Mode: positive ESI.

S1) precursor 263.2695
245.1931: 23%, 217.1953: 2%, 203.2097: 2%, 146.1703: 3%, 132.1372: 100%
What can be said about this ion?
Tentative composition C14H35N2O2+. This scan alone may not settle the call. Elutes at 768 s.

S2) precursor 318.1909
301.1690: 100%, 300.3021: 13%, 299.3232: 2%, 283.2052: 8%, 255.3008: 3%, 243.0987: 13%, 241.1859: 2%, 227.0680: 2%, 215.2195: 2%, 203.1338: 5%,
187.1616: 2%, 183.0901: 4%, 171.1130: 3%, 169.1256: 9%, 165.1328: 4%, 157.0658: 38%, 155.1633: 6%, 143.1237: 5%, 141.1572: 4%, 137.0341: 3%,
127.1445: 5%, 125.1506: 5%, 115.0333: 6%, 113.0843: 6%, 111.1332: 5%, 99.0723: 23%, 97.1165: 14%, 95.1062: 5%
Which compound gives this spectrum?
Composition C15H28NO6+; not identified further. This scan alone may not settle the call. Elutes at 776 s.

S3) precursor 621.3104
621.3111: 100% [precursor], 591.3014: 4% [C32H49O6P2+ (CH2O lost)], 565.2488: 17% [C29H43O7P2+ (C4H8 lost)], 535.2385: 8% [C28H41O6P2+ (C5H10O lost)], 509.1862: 14% [C25H35O7P2+], 479.1753: 4% [C24H33O6P2+], 453.1239: 4% [C21H27O7P2+], 433.1548: 3% [C19H31O7P2+], 419.2346: 1%, 397.0613: 1% [C17H19O7P2+],
377.0919: 12% [C15H23O7P2+], 363.1728: 5% [C20H28O4P+], 359.1413: 1% [C20H24O4P+], 335.1781: 1% [C19H28O3P+], 321.0291: 4% [C11H15O7P2+], 307.1098: 2% [C16H20O4P+], 279.1150: 1% [C15H20O3P+], 271.2063: 1% [C19H27O+], 244.9972: 1%, 223.0524: 1% [C11H12O3P+],
215.1434: 1%, 189.1640: 1%, 147.1172: 2% [C11H15+], 147.0209: 2% [C5H8O3P+], 117.0101: 18%
What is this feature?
C33H51O7P2+; most likely C33H50O7P2 as [M+H]+. No structure assigned. Likely class: Benzene and substituted derivatives. This scan alone may not settle the call. Elutes at 778 s.
Ranked candidates for C33H50O7P2 [M+H]+: CC(C)(C)c1ccc(OP2OCC3(CO2)COP(=O)(Oc2ccc(C(C)(C)C)cc2C(C)(C)C)OC3)c(C(C)(C)C)c1 (29%) | CC(C)(C)c1ccc(OP2(=O)OCC3(CO2)COP(=O)(c2ccc(C(C)(C)C)cc2C(C)(C)C)OC3)c(C(C)(C)C)c1 (in silico) (3%) | something else (68%)

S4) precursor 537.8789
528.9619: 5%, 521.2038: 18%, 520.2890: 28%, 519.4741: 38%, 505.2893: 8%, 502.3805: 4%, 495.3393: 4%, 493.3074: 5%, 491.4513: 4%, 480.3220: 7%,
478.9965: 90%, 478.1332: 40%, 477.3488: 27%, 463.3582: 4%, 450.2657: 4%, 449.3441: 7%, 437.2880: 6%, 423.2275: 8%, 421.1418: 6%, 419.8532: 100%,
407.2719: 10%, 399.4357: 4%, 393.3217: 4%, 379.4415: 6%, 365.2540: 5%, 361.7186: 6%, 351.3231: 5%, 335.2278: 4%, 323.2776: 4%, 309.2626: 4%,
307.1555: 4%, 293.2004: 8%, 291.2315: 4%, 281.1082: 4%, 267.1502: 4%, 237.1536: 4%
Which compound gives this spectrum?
Tentative composition C21H10BrKNO5S2+. This scan alone may not settle the call. Elutes at 782 s.

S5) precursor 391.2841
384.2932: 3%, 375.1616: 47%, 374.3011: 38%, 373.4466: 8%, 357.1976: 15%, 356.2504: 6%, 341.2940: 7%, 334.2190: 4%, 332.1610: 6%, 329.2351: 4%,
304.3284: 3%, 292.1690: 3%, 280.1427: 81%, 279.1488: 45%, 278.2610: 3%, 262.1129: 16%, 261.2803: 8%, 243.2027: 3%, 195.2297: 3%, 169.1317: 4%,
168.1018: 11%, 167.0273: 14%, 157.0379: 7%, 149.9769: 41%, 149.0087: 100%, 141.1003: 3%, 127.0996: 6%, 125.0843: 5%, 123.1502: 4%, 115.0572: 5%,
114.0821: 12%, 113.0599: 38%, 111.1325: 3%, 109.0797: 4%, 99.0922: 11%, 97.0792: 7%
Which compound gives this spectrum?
Tentative composition C24H39O4+. This scan alone may not settle the call. Some main peaks are unassigned, so the spectrum may be mixed. Elutes at 791 s.

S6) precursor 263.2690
245.2263: 4%, 245.1899: 3%, 245.1540: 7%, 245.1173: 4%, 217.1582: 2%, 217.1224: 3%, 203.1069: 2%, 146.1539: 2%, 132.1384: 100% [C7H18NO+], 123.0804: 3%,
104.9922: 12%
Identity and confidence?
Tentative composition C14H35N2O2+. Elutes at 795 s.

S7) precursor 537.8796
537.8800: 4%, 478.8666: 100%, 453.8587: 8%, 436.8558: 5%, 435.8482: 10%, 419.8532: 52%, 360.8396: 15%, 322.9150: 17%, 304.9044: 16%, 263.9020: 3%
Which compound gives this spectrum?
Reads as inorganic or metal-containing ion. Elutes at 808 s.

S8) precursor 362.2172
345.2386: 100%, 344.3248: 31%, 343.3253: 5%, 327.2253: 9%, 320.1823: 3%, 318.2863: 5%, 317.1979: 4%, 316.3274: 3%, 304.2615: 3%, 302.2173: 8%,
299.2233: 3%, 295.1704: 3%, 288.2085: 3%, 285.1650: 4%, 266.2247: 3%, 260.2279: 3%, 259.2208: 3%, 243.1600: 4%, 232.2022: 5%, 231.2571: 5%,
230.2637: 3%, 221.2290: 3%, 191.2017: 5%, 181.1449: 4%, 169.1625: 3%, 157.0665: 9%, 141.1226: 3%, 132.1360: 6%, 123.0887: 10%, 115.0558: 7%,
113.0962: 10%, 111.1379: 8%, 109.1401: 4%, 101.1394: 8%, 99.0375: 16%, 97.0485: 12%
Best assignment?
Composition C17H32NO7+; not identified further. This scan alone may not settle the call. Elutes at 815 s.

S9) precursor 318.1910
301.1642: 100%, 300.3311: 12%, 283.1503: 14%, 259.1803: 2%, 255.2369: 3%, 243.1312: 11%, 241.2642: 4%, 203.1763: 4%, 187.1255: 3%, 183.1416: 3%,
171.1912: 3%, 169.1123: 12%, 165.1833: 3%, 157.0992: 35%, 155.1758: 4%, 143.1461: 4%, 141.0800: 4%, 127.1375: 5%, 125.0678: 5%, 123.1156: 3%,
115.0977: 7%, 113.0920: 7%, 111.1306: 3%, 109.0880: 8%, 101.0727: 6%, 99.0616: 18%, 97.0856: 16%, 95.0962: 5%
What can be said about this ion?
Tentative composition C15H28NO6+. Elutes at 816 s.

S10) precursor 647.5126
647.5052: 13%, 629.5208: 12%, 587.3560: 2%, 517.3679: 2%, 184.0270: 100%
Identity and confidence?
Tentative composition C35H72N2O6P+. This scan alone may not settle the call. Elutes at 818 s.

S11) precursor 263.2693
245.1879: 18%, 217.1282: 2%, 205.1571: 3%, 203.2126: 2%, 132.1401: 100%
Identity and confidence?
Tentative composition C14H35N2O2+. This scan alone may not settle the call. Some main peaks are unassigned, so the spectrum may be mixed. Elutes at 823 s.

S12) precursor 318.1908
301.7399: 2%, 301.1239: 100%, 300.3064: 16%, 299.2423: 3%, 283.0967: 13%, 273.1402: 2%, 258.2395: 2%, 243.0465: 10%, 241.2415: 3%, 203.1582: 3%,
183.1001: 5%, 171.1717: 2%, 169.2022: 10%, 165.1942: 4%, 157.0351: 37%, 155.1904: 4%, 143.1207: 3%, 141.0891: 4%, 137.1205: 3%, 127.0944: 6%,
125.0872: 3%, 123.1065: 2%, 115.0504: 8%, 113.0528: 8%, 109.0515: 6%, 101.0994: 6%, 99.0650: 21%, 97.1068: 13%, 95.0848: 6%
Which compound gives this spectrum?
Composition C15H28NO6+; not identified further. This scan alone may not settle the call. Some main peaks are unassigned, so the spectrum may be mixed. Elutes at 841 s.

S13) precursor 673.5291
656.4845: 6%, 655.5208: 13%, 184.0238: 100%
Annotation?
Tentative composition C37H74N2O6P+. This scan alone may not settle the call. Elutes at 843 s.

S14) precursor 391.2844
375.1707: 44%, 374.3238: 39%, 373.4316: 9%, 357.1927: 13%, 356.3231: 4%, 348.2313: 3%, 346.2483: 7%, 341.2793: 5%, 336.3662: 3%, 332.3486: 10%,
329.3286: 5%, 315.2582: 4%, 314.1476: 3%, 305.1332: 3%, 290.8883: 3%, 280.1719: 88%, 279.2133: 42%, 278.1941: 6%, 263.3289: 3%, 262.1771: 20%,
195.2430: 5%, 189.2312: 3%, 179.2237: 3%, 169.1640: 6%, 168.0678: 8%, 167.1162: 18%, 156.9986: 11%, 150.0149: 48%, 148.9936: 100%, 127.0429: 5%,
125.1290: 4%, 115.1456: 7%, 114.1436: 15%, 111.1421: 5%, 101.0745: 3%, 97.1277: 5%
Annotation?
Tentative composition C24H39O4+. This scan alone may not settle the call. Some main peaks are unassigned, so the spectrum may be mixed. Elutes at 844 s.

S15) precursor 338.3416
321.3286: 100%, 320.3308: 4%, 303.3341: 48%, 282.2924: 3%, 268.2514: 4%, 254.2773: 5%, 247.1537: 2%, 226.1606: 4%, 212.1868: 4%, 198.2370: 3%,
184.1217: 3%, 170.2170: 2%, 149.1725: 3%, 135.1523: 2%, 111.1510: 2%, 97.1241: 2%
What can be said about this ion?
Composition C22H44NO+; not identified further. This scan alone may not settle the call. Some main peaks are unassigned, so the spectrum may be mixed. Elutes at 848 s.

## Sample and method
Species: Homo sapiens
Acquired on: LTQ Velos ETD
Material: blood plasma
Method: LC-MS/MS lipidomics positive mode
Clinical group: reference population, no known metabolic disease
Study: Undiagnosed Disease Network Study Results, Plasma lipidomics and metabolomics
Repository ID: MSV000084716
